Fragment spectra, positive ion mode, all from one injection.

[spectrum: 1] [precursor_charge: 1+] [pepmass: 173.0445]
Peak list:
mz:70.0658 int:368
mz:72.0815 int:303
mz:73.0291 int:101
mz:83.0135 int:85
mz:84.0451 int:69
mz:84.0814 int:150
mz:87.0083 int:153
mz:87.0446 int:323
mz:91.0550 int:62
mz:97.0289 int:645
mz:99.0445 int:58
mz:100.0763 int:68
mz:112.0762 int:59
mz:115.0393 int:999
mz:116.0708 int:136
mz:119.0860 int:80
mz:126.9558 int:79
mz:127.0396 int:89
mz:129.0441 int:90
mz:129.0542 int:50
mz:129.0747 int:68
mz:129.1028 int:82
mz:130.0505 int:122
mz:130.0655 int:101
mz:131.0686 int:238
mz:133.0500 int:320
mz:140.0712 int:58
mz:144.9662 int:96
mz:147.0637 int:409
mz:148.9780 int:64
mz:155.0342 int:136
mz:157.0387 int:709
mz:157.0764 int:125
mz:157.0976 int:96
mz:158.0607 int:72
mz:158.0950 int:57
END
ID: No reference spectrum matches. No formula scored well. Neutral losses: H2O to 155.0342, C3H2O3 to 87.0446. Fragments with one fitting formula: 155.0342 C7H7O4+, 133.0500 C5H9O4+, 127.0396 C6H7O3+, 115.0393 C5H7O3+, 99.0445 C5H7O2+, 97.0289 C5H5O2+, 87.0446 C4H7O2+, 87.0083 C3H3O3+. Retention time: 269 s.

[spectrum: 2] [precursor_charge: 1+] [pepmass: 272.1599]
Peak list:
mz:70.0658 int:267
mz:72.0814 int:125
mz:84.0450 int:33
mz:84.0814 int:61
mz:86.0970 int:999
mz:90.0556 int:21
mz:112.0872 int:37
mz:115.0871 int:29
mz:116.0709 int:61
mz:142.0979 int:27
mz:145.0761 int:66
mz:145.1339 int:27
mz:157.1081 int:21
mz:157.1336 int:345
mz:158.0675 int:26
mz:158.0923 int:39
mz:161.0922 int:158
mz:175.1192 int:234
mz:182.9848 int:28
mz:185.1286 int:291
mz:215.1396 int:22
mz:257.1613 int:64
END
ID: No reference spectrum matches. Ranked ion formulas (unconfirmed): C12H22N3O4+ 0.12. Fragments with one fitting formula: 161.0922 C6H13N2O3+, 157.1336 C8H17N2O+, 116.0709 C5H10NO2+, 86.0970 C5H12N+, 84.0814 C5H10N+. Retention time: 266 s.

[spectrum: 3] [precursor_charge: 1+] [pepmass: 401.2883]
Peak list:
mz:70.0659 int:402 = C4H8N+
mz:72.0816 int:74 = C4H10N+
mz:86.0969 int:921 = C5H12N+
mz:98.9847 int:240
mz:112.0871 int:56 = C5H10N3+
mz:115.0870 int:62 = C5H11N2O+
mz:116.0710 int:179 = C5H10NO2+
mz:130.0972 int:63 = C5H12N3O+
mz:136.0621 int:135 = C5H6N5+
mz:155.0109 int:377
mz:156.1128 int:71 = C7H14N3O+
mz:158.0925 int:132 = C6H12N3O2+
mz:175.1190 int:536 = C6H15N4O2+
mz:199.1808 int:187 = C11H23N2O+
mz:401.2881 int:999 = C18H37N6O4+ precursor
END
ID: Tentatively Ile-Arg-Leu, CCC(C)C(N)C(=O)NC(CCCN=C(N)N)C(=O)NC(CC(C)C)C(=O)O or a related isomer (C18H36N6O4, [M+H]+). Retention time: 267 s.

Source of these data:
Organism or sample type: Streptomyces sp. 11-1-2
Instrument: Q Exactive
Time: 14 days
Medium: yeast extract-malt extract-starch agar
Material: agar culture ethyl acetate extract
Strain: 11-1-2
Genotype: wild type
Title: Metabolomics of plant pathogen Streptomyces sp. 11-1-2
Tags: Streptomyces, Phytotoxin, Plant pathogen, metabolomics
